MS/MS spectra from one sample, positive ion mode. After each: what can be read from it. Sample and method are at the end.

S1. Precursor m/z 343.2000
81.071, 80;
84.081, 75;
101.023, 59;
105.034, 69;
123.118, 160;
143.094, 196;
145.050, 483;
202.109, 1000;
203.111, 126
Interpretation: Low-mass fragments fit 123.118 C9H15+, 84.081 C5H10N+, 81.071 C6H9+. Formula: undetermined. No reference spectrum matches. RT = 2.9 min

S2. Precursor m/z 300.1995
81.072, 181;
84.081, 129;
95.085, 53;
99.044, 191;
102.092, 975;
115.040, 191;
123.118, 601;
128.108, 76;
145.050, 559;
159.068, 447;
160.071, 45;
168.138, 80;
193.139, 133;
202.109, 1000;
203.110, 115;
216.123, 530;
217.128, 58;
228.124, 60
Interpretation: Likely magnesium adduct ion: MgC12H31NO4Na+. Confidence 0.56. RT = 2.9 min

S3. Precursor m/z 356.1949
164.109, 57 C10H14NO+;
244.118, 43 C12H17N2NaO2+•;
271.142, 394 C14H20N2NaO2+ loss of C4H7NO;
272.148, 45;
356.195, 1000 precursor
Interpretation: Likely formula C18H27N3O3 ([M+Na]+, ion C18H27N3NaO3+). This ion alone may not settle the call. Confidence 0.85. RT = 3.0 min

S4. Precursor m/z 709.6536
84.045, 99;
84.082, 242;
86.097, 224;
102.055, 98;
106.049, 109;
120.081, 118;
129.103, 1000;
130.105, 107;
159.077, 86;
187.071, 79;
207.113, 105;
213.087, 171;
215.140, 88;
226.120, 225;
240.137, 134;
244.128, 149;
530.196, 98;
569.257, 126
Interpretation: Low-mass fragments fit 159.077 C6H11N2O3+, 120.081 C8H10N+, 102.055 C4H8NO2+, 86.097 C5H12N+, 84.082 C5H10N+, 84.045 C4H6NO+. Often a marker: 86.097 (leucine or isoleucine immonium), 84.082 (lysine or pipecolate immonium); isomers are possible. Formula: undetermined. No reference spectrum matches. RT = 3.1 min

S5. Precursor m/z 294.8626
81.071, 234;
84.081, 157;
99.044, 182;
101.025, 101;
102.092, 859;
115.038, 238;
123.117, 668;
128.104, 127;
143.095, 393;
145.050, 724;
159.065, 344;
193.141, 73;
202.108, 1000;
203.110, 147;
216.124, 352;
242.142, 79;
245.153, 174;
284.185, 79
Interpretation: Low-mass fragments fit 84.081 C5H10N+, 81.071 C6H9+. Often a marker: 84.081 (lysine or pipecolate immonium); isomers are possible. Formula: undetermined. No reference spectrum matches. RT = 3.1 min

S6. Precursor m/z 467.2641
120.080, 45 C8H10N+;
129.102, 64 C6H13N2O+;
226.117, 34 C8H17N3NaO3+;
244.118, 33 C9H16N4O4+•;
382.210, 160 C20H29N3NaO3+ loss of C4H7NO;
465.232, 79;
467.264, 1000 precursor
Interpretation: Likely formula C24H36N4O4 ([M+Na]+, ion C24H36N4NaO4+). A better scan would help confirm this. Confidence 0.74. RT = 3.1 min.
Chance of each structure for C24H36N4O4 [M+Na]+: CC(C)NC(=O)N1CCC(CC(=O)O)C(CCN2CC3CC(C2)c2cccc(=O)n2C3)C1: 10% | CCCNC(=O)N(C)CC1Oc2ncc(C3=CCCC3)cc2C(=O)N(C(C)CO)CC1C: 4% | none of these: 86%

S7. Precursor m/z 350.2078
81.071, 73;
84.082, 108 C5H10N+;
95.086, 61 C7H11+;
99.045, 120 C5H7O2+;
102.092, 145 C5H12NO+;
115.041, 120 C8H5N+•;
123.117, 373 C9H15+;
143.096, 418;
145.050, 456 C6H9O4+;
159.066, 198 C7H11O4+;
202.109, 1000 C9H16NO4+;
203.110, 126;
216.123, 398 C10H18NO4+;
228.125, 79 C11H18NO4+;
242.136, 54;
245.153, 57;
250.156, 51 C13H20N3O2+;
324.220, 87
Interpretation: Likely formula C18H27N3O4 ([M+H]+, ion C18H28N3O4+). A better scan would help confirm this. Confidence 0.74. RT = 3.2 min.
Chance of each structure for C18H27N3O4 [M+H]+: Leu-Ala-Phe, CC(C)CC(N)C(=O)NC(C)C(=O)NC(Cc1ccccc1)C(=O)O: 6% | Phe-Ala-Ile, CCC(C)C(NC(=O)C(C)NC(=O)C(N)Cc1ccccc1)C(=O)O: 6% | Phe-Ile-Ala, CCC(C)C(NC(=O)C(N)Cc1ccccc1)C(=O)NC(C)C(=O)O: 4% | Ala-Phe-Leu, CC(C)CC(NC(=O)C(Cc1ccccc1)NC(=O)C(C)N)C(=O)O: 4% | Phe-Leu-Ala, CC(C)CC(NC(=O)C(N)Cc1ccccc1)C(=O)NC(C)C(=O)O: 4% | none of these: 76%

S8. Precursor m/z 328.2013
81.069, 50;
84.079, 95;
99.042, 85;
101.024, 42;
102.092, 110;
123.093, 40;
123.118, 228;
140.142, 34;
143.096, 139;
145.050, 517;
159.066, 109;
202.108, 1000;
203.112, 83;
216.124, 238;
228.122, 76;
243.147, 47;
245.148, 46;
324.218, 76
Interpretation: Low-mass fragments fit 123.118 C9H15+, 102.092 C5H12NO+. Formula: undetermined. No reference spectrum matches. RT = 3.2 min

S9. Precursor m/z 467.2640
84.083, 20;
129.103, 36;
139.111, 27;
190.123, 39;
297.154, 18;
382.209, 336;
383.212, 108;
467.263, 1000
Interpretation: Tentative composition C24H36N4NaO4+. RT = 3.3 min

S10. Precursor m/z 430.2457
81.071, 33;
84.081, 27;
99.043, 47;
102.093, 49;
115.040, 95 C5H7O3+;
116.044, 14;
123.117, 160 C9H15+;
129.104, 22;
159.066, 327 C7H11O4+;
160.071, 31;
176.092, 40;
184.132, 15;
202.109, 19;
216.124, 1000 C10H18NO4+;
217.127, 141;
242.140, 86 C12H20NO4+;
298.202, 14;
430.244, 135 precursor
Interpretation: [M+H]+ of C21H35NO8, probably COC(=O)CCC(=O)OCCN1C(C)(C)CC(OC(=O)CCC(=O)OC)CC1(C)C. Class: Carboxylic acids and derivatives. Confidence 0.78. RT = 3.4 min.
Chance of each structure for C21H35NO8 [M+H]+: COC(=O)CCC(=O)OCCN1C(C)(C)CC(OC(=O)CCC(=O)OC)CC1(C)C: 78% | none of these: 22%

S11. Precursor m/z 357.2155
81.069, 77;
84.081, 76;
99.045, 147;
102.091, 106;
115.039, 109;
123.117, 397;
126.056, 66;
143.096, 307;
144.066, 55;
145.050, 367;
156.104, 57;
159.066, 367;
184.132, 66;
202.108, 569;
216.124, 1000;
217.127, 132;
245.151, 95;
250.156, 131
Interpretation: Likely magnesium adduct ion: MgC17H34N2O2Cl+. Confidence 0.51. RT = 3.4 min

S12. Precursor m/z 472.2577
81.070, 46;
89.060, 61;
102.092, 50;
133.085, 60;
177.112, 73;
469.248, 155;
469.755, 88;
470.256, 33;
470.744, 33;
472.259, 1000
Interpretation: Low-mass fragments fit 102.092 C5H12NO+, 89.060 C4H9O2+, 81.070 C6H9+. Often a marker: 89.060 (polyethylene glycol unit); isomers are possible. Formula: undetermined. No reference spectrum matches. RT = 3.8 min

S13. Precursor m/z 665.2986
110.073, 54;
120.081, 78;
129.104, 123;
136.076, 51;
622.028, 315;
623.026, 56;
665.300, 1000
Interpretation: Low-mass fragments fit 129.104 C6H13N2O+, 120.081 C8H10N+. Often a marker: 120.081 (phenylalanine immonium); isomers are possible. Formula: undetermined. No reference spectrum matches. RT = 4.0 min

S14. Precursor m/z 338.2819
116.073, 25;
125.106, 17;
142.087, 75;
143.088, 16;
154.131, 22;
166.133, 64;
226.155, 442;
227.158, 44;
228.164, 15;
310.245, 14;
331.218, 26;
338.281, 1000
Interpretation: Low-mass fragments fit 142.087 C7H12NO2+. Candidate ion formulas, none certain: C19H36N3O2+ 0.11. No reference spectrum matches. RT = 5.0 min

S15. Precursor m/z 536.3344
86.097, 78 C5H12N+;
104.108, 216 C5H14NO+;
124.998, 44;
184.074, 1000;
185.077, 55;
518.322, 244;
519.326, 95
Interpretation: Likely formula C26H50NO8P ([M+H]+, ion C26H51NO8P+). Confidence 0.80. RT = 5.2 min

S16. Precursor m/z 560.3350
86.096, 25;
104.108, 305 C5H14NO+;
105.109, 23;
125.002, 40;
155.011, 21;
157.099, 23;
184.074, 1000;
185.074, 42;
258.113, 34;
403.288, 22;
503.211, 22;
524.315, 46 C28H47NO6P+ loss of 2 H2O;
542.323, 293;
543.331, 96;
544.339, 32
Interpretation: Likely the lipid LPC 20:4;O (C28H50NO8P, [M+H]+). Confidence 0.80. RT = 5.4 min

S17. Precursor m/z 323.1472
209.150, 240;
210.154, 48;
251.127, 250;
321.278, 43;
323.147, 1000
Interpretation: Tentative composition C15H24NaO6+. A better scan would help confirm this. RT = 5.4 min

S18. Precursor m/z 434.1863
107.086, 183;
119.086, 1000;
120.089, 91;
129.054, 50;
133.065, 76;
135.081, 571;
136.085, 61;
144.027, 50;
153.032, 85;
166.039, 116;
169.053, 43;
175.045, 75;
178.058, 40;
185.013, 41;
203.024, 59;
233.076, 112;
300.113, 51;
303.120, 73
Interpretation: Low-mass fragments fit 135.081 C9H11O+, 119.086 C9H11+, 107.086 C8H11+. Formula: undetermined. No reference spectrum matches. RT = 5.7 min

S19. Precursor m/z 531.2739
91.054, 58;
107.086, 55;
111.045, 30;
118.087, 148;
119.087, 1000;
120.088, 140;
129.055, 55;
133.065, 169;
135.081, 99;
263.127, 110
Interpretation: Low-mass fragments fit 119.087 C9H11+, 118.087 C5H12NO2+, 107.086 C8H11+, 91.054 C7H7+. Formula: undetermined. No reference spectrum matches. RT = 5.8 min

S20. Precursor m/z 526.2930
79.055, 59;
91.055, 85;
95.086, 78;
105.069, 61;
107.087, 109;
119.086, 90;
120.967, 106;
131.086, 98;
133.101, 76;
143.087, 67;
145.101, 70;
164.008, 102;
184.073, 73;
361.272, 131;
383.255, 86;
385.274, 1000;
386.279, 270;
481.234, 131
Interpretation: The ion is C27H45NO7P+. RT = 6.1 min

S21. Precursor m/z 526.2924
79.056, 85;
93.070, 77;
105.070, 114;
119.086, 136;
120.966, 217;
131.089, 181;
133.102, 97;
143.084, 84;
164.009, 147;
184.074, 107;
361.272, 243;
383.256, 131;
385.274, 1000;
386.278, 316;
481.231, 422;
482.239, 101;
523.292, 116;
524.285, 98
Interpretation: Tentative composition C27H45NO7P+. A better scan would help confirm this. RT = 6.2 min

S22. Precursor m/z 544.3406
86.097, 41 C5H12N+;
104.107, 244 C5H14NO+;
105.110, 14;
125.000, 53 C2H6O4P+;
146.982, 21;
184.074, 1000;
185.077, 62;
186.078, 11;
258.110, 24;
337.275, 17;
361.273, 11;
483.248, 123;
484.250, 29;
526.331, 36;
542.323, 22;
544.340, 203 precursor
Interpretation: Likely the lipid LPC 20:4 (C28H50NO7P, [M+H]+). Confidence 0.73. RT = 6.2 min

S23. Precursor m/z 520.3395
86.097, 88 C5H12N+;
104.107, 185 C5H14NO+;
105.110, 23;
125.000, 59 C2H6O4P+;
146.983, 277;
164.994, 16;
184.074, 1000;
185.078, 66;
258.112, 31;
313.275, 280 C19H37O3+;
314.278, 55;
337.276, 32;
339.290, 52 C21H39O3+;
459.250, 153;
460.251, 36;
502.327, 35;
518.323, 77;
520.341, 166 precursor
Interpretation: A weak lead: LPC 18:2, C26H50NO7P, [M+H]+. Confidence 0.54. RT = 6.3 min

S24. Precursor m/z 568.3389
86.098, 95;
104.108, 317 C5H14NO+;
146.983, 165;
184.074, 1000;
185.077, 53;
208.001, 82 C5H7NO6P+;
313.271, 75;
387.286, 54;
479.191, 77;
497.197, 84;
505.207, 57;
507.246, 312;
508.262, 67;
509.265, 85;
566.318, 77;
568.340, 140 precursor
Interpretation: Likely the lipid LPC 22:6 (C30H50NO7P, [M+H]+). A better scan would help confirm this. Confidence 0.77. RT = 6.3 min

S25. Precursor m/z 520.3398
86.096, 48 C5H12N+;
95.087, 46 C7H11+;
104.107, 166 C5H14NO+;
124.999, 65;
146.982, 633;
164.995, 43 C4H6O5P+;
184.074, 1000;
185.078, 67;
258.109, 49;
313.277, 588 C19H37O3+;
314.279, 55;
337.274, 60 C21H37O3+;
339.288, 173;
459.247, 376;
460.254, 74;
502.330, 53 C26H49NO6P+ loss of H2O;
518.324, 156;
520.339, 251 precursor
Interpretation: A weak lead: LPC 18:2, C26H50NO7P, [M+H]+. Confidence 0.53. RT = 6.4 min

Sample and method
Sample origin: Mus musculus
Acquired on: impact
Preparation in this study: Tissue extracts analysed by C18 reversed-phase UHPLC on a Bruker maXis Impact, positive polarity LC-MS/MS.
Method: C18 RP-UHPLC positive maXis Impact
Material: uterus
Tags: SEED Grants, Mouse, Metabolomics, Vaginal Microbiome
